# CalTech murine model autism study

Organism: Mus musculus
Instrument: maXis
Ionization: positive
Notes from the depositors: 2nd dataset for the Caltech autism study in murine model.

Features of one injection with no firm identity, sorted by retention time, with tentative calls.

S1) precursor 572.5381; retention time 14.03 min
572.5394:999[precursor] 121.0646:506[C8H9O+] 138.0915:365[C8H12NO+] 558.5162:140 570.4738:78 292.2653:77 95.0849:71[C7H11+] 570.4460:70 121.1072:59 284.2983:56 288.2419:54 83.0843:51 555.5200:51 527.4641:46 570.5503:46 109.1052:43 187.1504:43 284.0949:41 473.3902:41 150.1362:40 274.2576:40 85.0900:39 469.4695:39 527.4999:39 227.1814:38 171.1155:37 252.2031:37 569.4788:37 95.9893:35 151.1492:35 169.0947:34 122.0661:33 135.1174:33[C10H15+] 223.1259:33 123.1180:32 148.1163:32
Annotation: [M+H]+ of C38H69NO2; probably N-[2-(4-hydroxyphenyl)ethyl]triacontanamide, CCCCCCCCCCCCCCCCCCCCCCCCCCCCCC(=O)NCCc1ccc(O)cc1 or a near isomer.
Chance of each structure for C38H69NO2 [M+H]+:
N-[2-(4-hydroxyphenyl)ethyl]triacontanamide, CCCCCCCCCCCCCCCCCCCCCCCCCCCCCC(=O)NCCc1ccc(O)cc1, p=19%
other, p=81%

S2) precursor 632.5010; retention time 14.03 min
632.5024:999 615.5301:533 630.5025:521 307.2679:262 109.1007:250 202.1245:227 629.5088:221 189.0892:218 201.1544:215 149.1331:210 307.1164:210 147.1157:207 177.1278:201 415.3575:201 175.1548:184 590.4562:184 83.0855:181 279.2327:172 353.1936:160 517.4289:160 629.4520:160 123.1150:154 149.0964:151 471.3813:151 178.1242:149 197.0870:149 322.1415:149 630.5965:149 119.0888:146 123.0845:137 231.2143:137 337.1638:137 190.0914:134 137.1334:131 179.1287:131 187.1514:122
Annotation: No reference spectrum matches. Formula: undetermined. Small ions: 149.0964 C10H13O+, 109.1007 C8H13+, 83.0855 C6H11+.

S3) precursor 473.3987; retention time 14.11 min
207.1017:999[C12H15O3+] 471.3301:702 473.3969:426[precursor] 165.0911:413[C10H13O2+] 208.1061:137 97.1007:107[C7H13+] 125.1335:93 83.0864:87 430.3738:84 149.0921:64 126.0279:61 431.3853:61 471.2067:53 187.1514:51 223.0956:48 428.3490:48 165.0504:47 111.1131:45 154.9603:45 357.2087:45 287.1342:44 137.0999:42 195.1035:40 124.0708:39 139.1499:39 307.1169:39 175.1130:36 190.1217:36 133.0999:34 216.1712:34 218.1566:34 339.1619:34 127.1432:33 299.1009:33 203.1359:31 236.1999:31
Annotation: Tentatively alpha-TOCHOPHERYL ACETATE, CC(=O)Oc1c(C)c(C)c2c(c1C)CCC(C)(CCCC(C)CCCC(C)CCCC(C)C)O2 or a related isomer (C31H52O3, [M+H]+). Class: Prenol lipids. A better scan would help confirm this.
Chance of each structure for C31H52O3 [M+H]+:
alpha-TOCHOPHERYL ACETATE, CC(=O)Oc1c(C)c(C)c2c(c1C)CCC(C)(CCCC(C)CCCC(C)CCCC(C)C)O2, p=63%
CC(=O)Oc1c(C)c(C)c2c(c1C)CCC(C)(CCCCC(C)CCCC(C)CCC(C)C)O2, p=3%
other, p=34%

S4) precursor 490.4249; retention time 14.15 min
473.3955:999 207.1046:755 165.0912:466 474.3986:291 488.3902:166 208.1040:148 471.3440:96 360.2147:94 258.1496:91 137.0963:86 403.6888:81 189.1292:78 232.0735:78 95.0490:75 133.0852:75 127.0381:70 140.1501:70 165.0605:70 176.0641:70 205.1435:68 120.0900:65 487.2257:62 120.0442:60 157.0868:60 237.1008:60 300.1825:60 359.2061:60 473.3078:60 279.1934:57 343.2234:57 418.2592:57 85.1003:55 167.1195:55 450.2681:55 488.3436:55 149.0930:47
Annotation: Ion formula C31H56NO3+; adduct and structure open.

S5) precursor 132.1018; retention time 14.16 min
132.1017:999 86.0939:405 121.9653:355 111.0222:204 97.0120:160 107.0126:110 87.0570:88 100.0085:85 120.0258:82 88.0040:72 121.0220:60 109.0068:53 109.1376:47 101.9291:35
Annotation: Ion formula C6H14NO2+; adduct and structure open. A better scan would help confirm this.

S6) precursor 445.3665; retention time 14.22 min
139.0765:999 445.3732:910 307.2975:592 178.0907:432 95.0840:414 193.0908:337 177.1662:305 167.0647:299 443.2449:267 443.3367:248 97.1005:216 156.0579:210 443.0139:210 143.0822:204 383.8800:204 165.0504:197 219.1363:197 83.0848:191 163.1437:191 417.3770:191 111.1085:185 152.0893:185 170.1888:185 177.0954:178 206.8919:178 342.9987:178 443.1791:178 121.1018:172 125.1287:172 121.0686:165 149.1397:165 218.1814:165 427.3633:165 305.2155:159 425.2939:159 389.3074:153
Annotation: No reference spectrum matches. Formula: undetermined. Small ions: 163.1437 C7H19N2O2+, 149.1397 C5H17N4O+, 97.1005 C7H13+, 83.0848 C6H11+.

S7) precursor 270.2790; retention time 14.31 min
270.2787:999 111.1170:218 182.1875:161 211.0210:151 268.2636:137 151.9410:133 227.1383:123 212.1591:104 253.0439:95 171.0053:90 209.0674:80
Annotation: Best ion formula, uncertain: C17H36NO+.

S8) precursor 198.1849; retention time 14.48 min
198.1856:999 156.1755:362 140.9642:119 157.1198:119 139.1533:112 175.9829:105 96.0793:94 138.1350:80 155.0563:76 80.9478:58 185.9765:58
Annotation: Best ion formula, uncertain: C12H24NO+. A better scan would help confirm this.

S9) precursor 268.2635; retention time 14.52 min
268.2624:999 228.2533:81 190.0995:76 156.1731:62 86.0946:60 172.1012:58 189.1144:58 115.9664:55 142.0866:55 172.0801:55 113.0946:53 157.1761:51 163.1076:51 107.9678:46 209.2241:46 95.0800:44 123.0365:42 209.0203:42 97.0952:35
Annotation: Best ion formula, uncertain: C17H34NO+. A better scan would help confirm this.

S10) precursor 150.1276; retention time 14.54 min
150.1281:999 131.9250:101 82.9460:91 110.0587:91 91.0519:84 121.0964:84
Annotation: Ion formula C10H16N+; adduct and structure open.

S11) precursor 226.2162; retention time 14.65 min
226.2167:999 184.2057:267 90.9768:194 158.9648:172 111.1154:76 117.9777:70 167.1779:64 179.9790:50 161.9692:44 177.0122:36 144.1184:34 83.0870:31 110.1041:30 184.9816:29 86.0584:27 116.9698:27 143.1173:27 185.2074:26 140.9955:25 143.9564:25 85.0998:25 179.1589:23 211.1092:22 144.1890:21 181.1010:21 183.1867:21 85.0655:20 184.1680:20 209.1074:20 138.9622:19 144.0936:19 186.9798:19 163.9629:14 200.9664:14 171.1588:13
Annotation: Likely formula C14H27NO ([M+H]+, ion C14H28NO+).

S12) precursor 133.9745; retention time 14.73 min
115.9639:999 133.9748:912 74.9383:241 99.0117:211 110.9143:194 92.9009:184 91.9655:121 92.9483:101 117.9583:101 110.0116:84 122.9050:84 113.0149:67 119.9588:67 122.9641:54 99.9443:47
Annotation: Likely inorganic or metal-containing ion.

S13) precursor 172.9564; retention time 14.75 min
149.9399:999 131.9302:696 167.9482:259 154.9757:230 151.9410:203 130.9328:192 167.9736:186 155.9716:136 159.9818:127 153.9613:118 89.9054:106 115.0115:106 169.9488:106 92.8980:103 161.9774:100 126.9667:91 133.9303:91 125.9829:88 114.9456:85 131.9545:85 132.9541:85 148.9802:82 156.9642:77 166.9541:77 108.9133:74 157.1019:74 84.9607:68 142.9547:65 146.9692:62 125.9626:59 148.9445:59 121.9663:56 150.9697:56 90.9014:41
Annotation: Likely inorganic or metal-containing ion.

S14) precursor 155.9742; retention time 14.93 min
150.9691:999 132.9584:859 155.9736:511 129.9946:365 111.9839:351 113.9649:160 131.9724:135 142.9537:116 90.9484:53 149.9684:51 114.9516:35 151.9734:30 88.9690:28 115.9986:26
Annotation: Likely inorganic or metal-containing ion.

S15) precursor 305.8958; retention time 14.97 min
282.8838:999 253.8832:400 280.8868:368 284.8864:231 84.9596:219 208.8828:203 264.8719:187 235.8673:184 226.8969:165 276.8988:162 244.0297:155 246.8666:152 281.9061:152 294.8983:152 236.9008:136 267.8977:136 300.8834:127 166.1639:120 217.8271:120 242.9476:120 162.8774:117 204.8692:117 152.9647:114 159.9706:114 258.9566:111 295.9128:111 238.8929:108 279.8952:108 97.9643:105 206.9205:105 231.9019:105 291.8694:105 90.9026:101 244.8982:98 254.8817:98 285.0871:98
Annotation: Likely inorganic or metal-containing ion.
